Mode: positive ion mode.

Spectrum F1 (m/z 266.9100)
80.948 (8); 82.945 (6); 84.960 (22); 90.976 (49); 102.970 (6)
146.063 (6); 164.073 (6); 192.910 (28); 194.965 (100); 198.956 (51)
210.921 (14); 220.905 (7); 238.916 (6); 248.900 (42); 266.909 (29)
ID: Mass differences fit H2O to 248.900, C2H2O3 to 192.910. RT 36 s.

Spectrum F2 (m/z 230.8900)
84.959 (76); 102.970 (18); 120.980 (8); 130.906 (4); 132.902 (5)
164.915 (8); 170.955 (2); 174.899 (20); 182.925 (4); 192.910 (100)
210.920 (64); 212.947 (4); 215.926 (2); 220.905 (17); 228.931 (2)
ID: Reads as inorganic or metal-containing ion. RT 34 s.

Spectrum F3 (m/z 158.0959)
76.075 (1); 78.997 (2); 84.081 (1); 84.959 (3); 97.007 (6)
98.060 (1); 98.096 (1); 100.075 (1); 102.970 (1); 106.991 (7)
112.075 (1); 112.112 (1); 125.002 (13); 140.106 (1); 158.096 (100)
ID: By mass alone: 84.081 C5H10N+. RT 39 s.

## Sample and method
Source given for the study: environmental samples
MS platform: Q Exactive
Extract: solid phase extraction (PPL), methanol
Material: soil dissolved organic matter
Method: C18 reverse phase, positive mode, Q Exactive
Setting: Amazon rain-forest soil
Dataset: Soil DOM
Repository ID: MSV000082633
